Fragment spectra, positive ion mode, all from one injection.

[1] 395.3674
395.3678 <1.000> "C29H47+ precursor"
81.0706 <0.500> "C6H9+"
145.1013 <0.438> "C11H13+"
159.1169 <0.398> "C12H15+"
95.0862 <0.323> "C7H11+"
133.1014 <0.323>
147.1167 <0.268> "C11H15+"
69.0707 <0.243> "C5H9+"
109.1016 <0.204> "C8H13+"
105.0702 <0.202> "C8H9+"
Annotation: C29H47+; most likely C29H50O2 as [M+H-2H2O]+. No structure assigned. Likely class: Steroids and steroid derivatives. Retention time: 7.2 min.

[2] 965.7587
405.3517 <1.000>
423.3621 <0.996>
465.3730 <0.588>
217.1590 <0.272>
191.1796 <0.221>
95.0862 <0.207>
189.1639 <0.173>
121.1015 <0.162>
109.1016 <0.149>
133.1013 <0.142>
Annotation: Small ions: 109.1016 C8H13+, 95.0862 C7H11+. Retention time: 7.2 min.

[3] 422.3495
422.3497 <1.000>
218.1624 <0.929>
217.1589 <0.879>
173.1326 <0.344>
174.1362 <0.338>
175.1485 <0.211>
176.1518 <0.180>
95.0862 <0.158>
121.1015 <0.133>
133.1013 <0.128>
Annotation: Best ion formula, uncertain: C30H45O+. What was isolated is the M+1 isotope of that ion. Retention time: 7.2 min.

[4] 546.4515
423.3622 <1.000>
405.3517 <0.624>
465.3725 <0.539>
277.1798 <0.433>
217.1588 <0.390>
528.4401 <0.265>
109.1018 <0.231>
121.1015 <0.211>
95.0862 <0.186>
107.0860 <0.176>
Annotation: C34H60NO4+; most likely C34H56O4 as [M+NH4]+. No structure assigned. Retention time: 7.3 min.

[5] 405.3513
405.3517 <1.000> "C30H45+ precursor"
161.1327 <0.203> "C12H17+"
95.0862 <0.125> "C7H11+"
189.1639 <0.105> "C14H21+"
121.1015 <0.100>
133.1014 <0.088>
175.1482 <0.085> "C13H19+"
107.0860 <0.081> "C8H11+"
119.0859 <0.078> "C9H11+"
109.1016 <0.073> "C8H13+"
Annotation: Best ion formula, uncertain: C30H45+. Retention time: 7.3 min.

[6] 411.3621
411.3624 <1.000> "C29H47O+ precursor"
393.3518 <0.270>
95.0862 <0.242> "C7H11+"
175.1122 <0.213> "C12H15O+"
157.1014 <0.191> "C12H13+"
81.0707 <0.175> "C6H9+"
147.1170 <0.173> "C11H15+"
159.1170 <0.155> "C12H15+"
145.1013 <0.153> "C11H13+"
69.0708 <0.132> "C5H9+"
Annotation: Ion formula C29H47O+; adduct and structure open. Likely class: Steroids and steroid derivatives. Retention time: 7.3 min.

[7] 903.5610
903.5624 <1.000> "C55H75N4O7+ precursor"
591.2604 <0.485>
460.2255 <0.355> "C27H30N3O4+"
531.2393 <0.253> "C32H35O7+"
519.2377 <0.219> "C29H33N3O6+•"
459.2159 <0.187> "C24H31N2O7+"
606.2761 <0.151> "C37H38N2O6+•"
515.2455 <0.147>
492.2535 <0.144>
575.2691 <0.124>
Annotation: Best ion formula, uncertain: C55H75N4O7+. A better scan would help confirm this. Retention time: 7.3 min.

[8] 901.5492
605.2402 <1.000> "C35H33N4O6+"
545.2191 <0.563> "C33H29N4O4+"
623.2505 <0.288>
901.5482 <0.229> "C55H73N4O7+ precursor"
573.2139 <0.179> "C34H29N4O5+"
499.2140 <0.130>
517.2253 <0.126>
883.5393 <0.114> "C55H71N4O6+"
529.2241 <0.091>
471.2180 <0.044> "C30H31O5+"
Annotation: C55H73N4O7+; most likely C55H72N4O7 as [M+H]+. No structure assigned. Retention time: 7.4 min.
Ranked candidates for C55H72N4O7 [M+H]+: 0.30 C=Cc1c(C)c2cc3nc(c4c5[nH]c(cc6nc(cc1[nH]2)C(C=O)=C6CC)c(C)c5C(=O)C4(O)C(=O)OC)C(CCC(=O)OCC=C(C)CCCC(C)CCCC(C)CCCC(C)C)C3C | 0.03 C=Cc1c(C)c2cc3nc(c4c5[nH]c(cc6nc(cc1[nH]2)C(C=O)=C6CC)c(C)c5C(=O)C4C(=O)OC)C(CCC(=O)OCC=C(C)CCCC(C)CCCC(C)CCCC(C)C)C3(C)O (in silico) | 0.67 other

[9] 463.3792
125.0600 <1.000> "C7H9O2+"
137.0599 <0.617> "C8H9O2+"
127.0394 <0.590> "C6H7O3+"
71.0500 <0.577> "C4H7O+"
69.0708 <0.487> "C5H9+"
71.0863 <0.481> "C5H11+"
95.0861 <0.457> "C7H11+"
403.3599 <0.427> "C27H47O2+"
167.0706 <0.412> "C9H11O3+"
83.0863 <0.408> "C6H11+"
Annotation: C29H51O4+; most likely C29H50O4 as [M+H]+. No structure assigned. Retention time: 7.4 min.
Ranked candidates for C29H50O4 [M+H]+: 0.25 Alpha-Tocospiro A, CC(=O)C1(O)C(C)=C(C)C(=O)C12CCC(C)(CCCC(C)CCCC(C)CCCC(C)C)O2 | 0.18 CC(=O)C12OC(C)(CCCC(C)CCCC(C)CCCC(C)C)CCC1(O)C(=O)C(C)=C2C | 0.15 CC1=C(C)C(=O)C2(CCC(C)(O)CCCC(C)CCCC(C)CCCC(C)C)OC2(C)C1=O | 0.42 other

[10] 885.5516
885.5564 <1.000> "C55H73N4O6+ precursor"
825.5367 <0.129> "C53H69N4O4+"
547.2344 <0.113>
460.2262 <0.079> "C27H30N3O4+"
607.2587 <0.072> "C35H35N4O6+"
461.2363 <0.062> "C30H29N4O+"
459.2173 <0.054>
473.2398 <0.043>
447.2182 <0.036> "C28H31O5+"
433.2429 <0.031> "C31H31NO+•"
Annotation: C55H73N4O6+; most likely C55H72N4O6 as [M+H]+. No structure assigned. Likely class: Tetrapyrroles and derivatives. Retention time: 7.5 min.
Ranked candidates for C55H72N4O6 [M+H]+: 0.18 Pheophytin-b, C=Cc1c(C)c2cc3nc(c4c5[nH]c(cc6nc(cc1[nH]2)C(C=O)=C6CC)c(C)c5C(=O)C4C(=O)OC)C(CCC(=O)OCC=C(C)CCCC(C)CCCC(C)CCCC(C)C)C3C | 0.09 C=CC1=C(C)C2=NC1=CC1=NC(=CC3=NC4=C(C5=NC(=C2)C(C)C5CCC(=O)OCC=C(C)CCCC(C)CCCC(C)CCCC(C)C)C(O)(C(=O)OC)C(=O)C4=C3C)C(CC)=C1C | 0.08 CCC1=C(C)c2cc3[nH]c(cc4nc(c5c6[nH]c(cc1n2)c(C)c6C(O)=C5C(=O)OC)C(CCC(=O)OCC=C(C)CCCC(C)CCCC(C)CCCC(C)C)=C4C)c(C)c3C(C)=O | 0.05 C=CC1=C(C=O)c2cc3[nH]c(c4c5[nH]c(cc6nc(cc1n2)C(C)=C6CC)c(C)c5C(O)=C4C(=O)OC)C(CCC(=O)OCC=C(C)CCCC(C)CCCC(C)CCCC(C)C)C3C | 0.04 C=CC1=C(C)C2=NC1=CC1=NC(=CC3=NC4=C(C5=NC(=C2)C(C)C5CC(O)C(=O)OCC=C(C)CCCC(C)CCCC(C)CCCC(C)C)C(C(=O)OC)C(=O)C4=C3C)C(CC)=C1C | 0.56 other

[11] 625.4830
181.1225 <1.000> "C11H17O2+"
111.0446 <0.718> "C6H7O2+"
163.1120 <0.260> "C11H15O+"
135.1170 <0.184> "C10H15+"
301.1801 <0.180>
145.1014 <0.163> "C11H13+"
125.0601 <0.150> "C7H9O2+"
107.0860 <0.128> "C8H11+"
95.0862 <0.128> "C7H11+"
135.0806 <0.124> "C9H11O+"
Annotation: C40H65O5+; most likely C40H64O5 as [M+H]+. No structure assigned. Likely class: Prenol lipids. A better scan would help confirm this. Retention time: 7.6 min.

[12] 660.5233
181.1232 <1.000> "C11H17O2+"
625.4852 <0.792> "C40H65O5+"
301.1814 <0.786> "C19H25O3+"
111.0448 <0.392> "C6H7O2+"
319.1921 <0.376> "C19H27O4+"
607.4711 <0.312>
95.0865 <0.257> "C7H11+"
231.1034 <0.254> "C14H15O3+"
347.1849 <0.227>
273.1863 <0.216> "C18H25O2+"
Annotation: Best ion formula, uncertain: C40H70NO6+. Retention time: 7.6 min.
Ranked candidates for C40H66O6 [M+NH4]+: 0.11 Cc1c(C)c2c(c(C)c1OCC(=O)CC(CCC(=O)C(C)C)C(=O)O)CCC(C)(CCCC(C)CCCC(C)CCCC(C)C)O2 | 0.89 other

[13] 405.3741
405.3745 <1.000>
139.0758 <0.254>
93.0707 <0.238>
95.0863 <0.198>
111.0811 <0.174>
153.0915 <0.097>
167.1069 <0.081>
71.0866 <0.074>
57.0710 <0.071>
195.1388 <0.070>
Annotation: Formula candidates: C27H49O2+, score 0.43. Small ions: 111.0811 C7H11O+, 95.0863 C7H11+, 93.0707 C7H9+. Retention time: 7.6 min.

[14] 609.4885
165.0913 <1.000> "C10H13O2+"
111.0446 <0.142> "C6H7O2+"
181.1226 <0.114> "C11H17O2+"
203.1070 <0.069> "C13H15O2+"
217.1224 <0.058> "C14H17O2+"
609.4894 <0.057> "C40H65O4+ precursor"
429.3722 <0.054>
427.3585 <0.053> "C29H47O2+"
163.1123 <0.048> "C11H15O+"
135.1172 <0.036>
Annotation: Best ion formula, uncertain: C40H65O4+. A better scan would help confirm this. Retention time: 7.8 min.

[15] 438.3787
89.0604 <1.000>
239.1490 <0.638> "C10H23O6+"
133.0861 <0.375>
379.0156 <0.100>
421.3513 <0.098>
378.9723 <0.080>
57.0707 <0.033>
227.2004 <0.033>
85.1024 <0.032>
71.0862 <0.029>
Annotation: C23H52NO6+; most likely C23H48O6 as [M+NH4]+. No structure assigned. Likely class: Organooxygen compounds. Retention time: 7.8 min.
Ranked candidates for C23H48O6 [M+NH4]+: 0.13 2-[2-[2-[2-(2-tridecoxyethoxy)ethoxy]ethoxy]ethoxy]ethanol, CCCCCCCCCCCCCOCCOCCOCCOCCOCCO | 0.08 CCCCCCCCCCCC(C)OCCOCCOCCOCCOCCO (in silico) | 0.03 CCCCCCCC(CCCCC)OCCOCCOCCOCCOCCO | 0.76 other

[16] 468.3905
89.0604 <1.000>
283.1753 <0.905>
133.0860 <0.469>
451.3612 <0.307>
468.3892 <0.202> "C24H54NO7+ precursor"
408.3711 <0.170>
177.1117 <0.153>
95.0863 <0.116> "C7H11+"
109.1020 <0.111> "C8H13+"
57.0708 <0.110> "C4H9+"
Annotation: C24H54NO7+; most likely C24H50O7 as [M+NH4]+. No structure assigned. Likely class: Organooxygen compounds. Retention time: 7.9 min.
Ranked candidates for C24H50O7 [M+NH4]+: 0.24 Hexaethylene glycol monododecyl ether, CCCCCCCCCCCCOCCOCCOCCOCCOCCOCCO | 0.05 CCCCCCCCCCC(C)OCCOCCOCCOCCOCCOCCO (in silico) | 0.71 other

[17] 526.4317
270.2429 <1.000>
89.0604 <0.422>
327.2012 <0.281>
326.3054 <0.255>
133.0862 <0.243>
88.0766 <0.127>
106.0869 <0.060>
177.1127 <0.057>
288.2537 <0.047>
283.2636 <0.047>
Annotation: Ion formula C27H60NO8+; adduct and structure open. A better scan would help confirm this. Retention time: 7.9 min.

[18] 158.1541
158.1543 <1.000> "C9H20NO+ precursor"
58.0662 <0.284> "C3H8N+"
102.0920 <0.095> "C5H12NO+"
123.1174 <0.060> "C9H15+"
85.0657 <0.036> "C5H9O+"
57.0709 <0.035> "C4H9+"
81.0708 <0.012> "C6H9+"
140.1435 <0.008>
Annotation: [M+H]+ of C9H19NO, probably 2,2,6,6-Tetramethyl-4-piperidinol, CC1(C)CC(O)CC(C)(C)N1. Retention time: 8.0 min.
Ranked candidates for C9H19NO [M+H]+: 0.77 2,2,6,6-Tetramethyl-4-piperidinol, CC1(C)CC(O)CC(C)(C)N1 | 0.23 other

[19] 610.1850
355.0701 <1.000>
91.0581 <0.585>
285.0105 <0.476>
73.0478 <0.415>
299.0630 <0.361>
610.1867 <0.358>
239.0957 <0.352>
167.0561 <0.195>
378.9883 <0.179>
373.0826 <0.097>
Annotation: Likely siloxane background ion. Retention time: 8.1 min.

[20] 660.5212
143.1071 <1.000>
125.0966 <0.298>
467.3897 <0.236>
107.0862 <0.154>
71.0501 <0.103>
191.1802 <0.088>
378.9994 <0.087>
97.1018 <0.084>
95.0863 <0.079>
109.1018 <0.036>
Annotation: Formula candidates: C40H70NO6+, score 0.69. Under C40H70NO6+: peaks explained: 467.3897 C32H51O2+, 191.1802 C14H23+, 143.1071 C8H15O2+, 125.0966 C8H13O+, 107.0862 C8H11+, 97.1018 C7H13+, 95.0863 C7H11+, 71.0501 C4H7O+. Retention time: 8.1 min.

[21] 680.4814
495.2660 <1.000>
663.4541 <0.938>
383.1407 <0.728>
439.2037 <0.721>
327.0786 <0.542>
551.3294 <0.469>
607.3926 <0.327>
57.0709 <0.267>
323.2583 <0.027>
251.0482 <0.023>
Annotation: Best ion formula, uncertain: C42H67NO4P+. Retention time: 8.2 min.

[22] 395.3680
395.3687 <1.000> "C29H47+ precursor"
145.1017 <0.445> "C11H13+"
81.0709 <0.408> "C6H9+"
159.1175 <0.363> "C12H15+"
133.1017 <0.251>
95.0864 <0.236> "C7H11+"
147.1171 <0.175> "C11H15+"
105.0706 <0.173> "C8H9+"
69.0710 <0.168> "C5H9+"
107.0862 <0.157> "C8H11+"
Annotation: C29H47+; most likely C29H50O2 as [M+H-2H2O]+. No structure assigned. Likely class: Steroids and steroid derivatives. Retention time: 8.2 min.

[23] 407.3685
407.3690 <1.000> "C30H47+ precursor"
109.1022 <0.221> "C8H13+"
379.0192 <0.204>
95.0862 <0.203> "C7H11+"
213.1223 <0.197>
147.1173 <0.111> "C11H15+"
203.1803 <0.110> "C15H23+"
123.1178 <0.100> "C9H15+"
135.1173 <0.099> "C10H15+"
212.1180 <0.086>
Annotation: Ion formula C30H47+; adduct and structure open. A better scan would help confirm this. Retention time: 8.2 min.

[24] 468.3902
89.0605 <1.000>
283.1754 <0.615>
133.0863 <0.383>
468.3896 <0.143> "C24H54NO7+ precursor"
177.1125 <0.123>
451.3639 <0.104> "C24H51O7+"
408.3709 <0.072>
71.0865 <0.041> "C5H11+"
95.0864 <0.041> "C7H11+"
121.1018 <0.041>
Annotation: C24H54NO7+; most likely C24H50O7 as [M+NH4]+. No structure assigned. Likely class: Organooxygen compounds. Retention time: 8.3 min.
Ranked candidates for C24H50O7 [M+NH4]+: 0.25 Hexaethylene glycol monododecyl ether, CCCCCCCCCCCCOCCOCCOCCOCCOCCOCCO | 0.05 CCCCCCCCCCC(C)OCCOCCOCCOCCOCCOCCO (in silico) | 0.70 other

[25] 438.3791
89.0603 <1.000>
239.1488 <0.805>
133.0861 <0.434>
421.3539 <0.081> "C23H49O6+"
57.0708 <0.036>
71.0864 <0.030>
177.1119 <0.026>
85.1021 <0.023>
183.1747 <0.022>
151.0967 <0.021>
Annotation: C23H52NO6+; most likely C23H48O6 as [M+NH4]+. No structure assigned. Likely class: Organooxygen compounds. Retention time: 8.4 min.
Ranked candidates for C23H48O6 [M+NH4]+: 0.13 2-[2-[2-[2-(2-tridecoxyethoxy)ethoxy]ethoxy]ethoxy]ethanol, CCCCCCCCCCCCCOCCOCCOCCOCCOCCO | 0.08 CCCCCCCCCCCC(C)OCCOCCOCCOCCOCCO (in silico) | 0.03 CCCCCCCC(CCCCC)OCCOCCOCCOCCOCCO | 0.76 other

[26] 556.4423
89.0604 <1.000> "C4H9O2+"
371.2287 <0.429> "C16H35O9+"
133.0860 <0.392>
378.9848 <0.239>
379.0291 <0.170>
556.4460 <0.122> "C28H62NO9+ precursor"
177.1122 <0.078> "C8H17O4+"
491.0234 <0.065>
354.9022 <0.059>
63.0597 <0.047>
Annotation: [M+NH4]+ of C28H58O9; a weak lead is Octaethylene glycol monododecyl ether, CCCCCCCCCCCCOCCOCCOCCOCCOCCOCCOCCOCCO or something close to it. Likely class: Organooxygen compounds. Retention time: 8.4 min.
Ranked candidates for C28H58O9 [M+NH4]+: 0.42 Octaethylene glycol monododecyl ether, CCCCCCCCCCCCOCCOCCOCCOCCOCCOCCOCCOCCO | 0.58 other

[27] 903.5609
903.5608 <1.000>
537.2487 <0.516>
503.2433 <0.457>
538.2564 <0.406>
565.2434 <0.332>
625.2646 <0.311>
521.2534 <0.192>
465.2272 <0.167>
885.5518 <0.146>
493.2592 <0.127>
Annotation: Neutral losses: H2O to 885.5518. Retention time: 8.5 min.

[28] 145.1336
100.0762 <1.000> "C5H10NO+"
121.9665 <0.329>
100.1126 <0.147> "C6H14N+"
72.0453 <0.142> "C3H6NO+"
145.1337 <0.125> "C7H17N2O+ precursor"
86.0971 <0.084> "C5H12N+"
62.9300 <0.080>
117.1390 <0.079> "C6H17N2+"
72.0817 <0.061> "C4H10N+"
103.9560 <0.029>
Annotation: C7H17N2O+; most likely C7H16N2O as [M+H]+. No structure assigned. Retention time: 8.5 min.

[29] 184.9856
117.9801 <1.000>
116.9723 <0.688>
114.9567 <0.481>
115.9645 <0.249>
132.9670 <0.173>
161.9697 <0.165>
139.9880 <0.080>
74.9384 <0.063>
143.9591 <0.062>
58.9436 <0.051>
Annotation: Likely inorganic or metal-containing ion. Retention time: 8.5 min.

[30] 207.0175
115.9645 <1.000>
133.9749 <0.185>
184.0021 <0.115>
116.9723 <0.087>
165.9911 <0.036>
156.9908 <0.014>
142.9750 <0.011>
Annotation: Likely inorganic or metal-containing ion. Retention time: 8.5 min.

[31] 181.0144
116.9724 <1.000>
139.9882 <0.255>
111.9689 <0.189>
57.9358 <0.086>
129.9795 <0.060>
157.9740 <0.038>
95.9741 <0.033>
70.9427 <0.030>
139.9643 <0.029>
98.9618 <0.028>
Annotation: Likely inorganic or metal-containing ion. Retention time: 8.5 min.

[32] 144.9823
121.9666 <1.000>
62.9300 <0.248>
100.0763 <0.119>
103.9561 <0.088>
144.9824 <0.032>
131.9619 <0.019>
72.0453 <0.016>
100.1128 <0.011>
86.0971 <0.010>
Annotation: Likely inorganic or metal-containing ion. A better scan would help confirm this. Retention time: 8.5 min.

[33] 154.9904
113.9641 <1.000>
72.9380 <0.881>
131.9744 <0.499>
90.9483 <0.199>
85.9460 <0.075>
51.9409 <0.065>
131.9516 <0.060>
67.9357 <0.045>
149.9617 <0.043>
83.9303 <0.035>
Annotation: Likely inorganic or metal-containing ion. Retention time: 8.5 min.

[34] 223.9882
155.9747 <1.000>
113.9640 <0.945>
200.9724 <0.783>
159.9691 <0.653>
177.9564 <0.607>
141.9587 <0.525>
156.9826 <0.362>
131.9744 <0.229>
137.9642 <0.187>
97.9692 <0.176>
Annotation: Likely inorganic or metal-containing ion. Retention time: 8.5 min.

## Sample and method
Source: Ficus racemosa
MS platform: Q Exactive
Preparation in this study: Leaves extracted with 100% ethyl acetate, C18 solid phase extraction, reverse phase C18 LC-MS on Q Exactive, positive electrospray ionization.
Extract: ethyl acetate (100%)
Method: Q Exactive, reverse phase C18, ESI positive
Material: leaves
Project: sdiv ecometabolomics toydataset
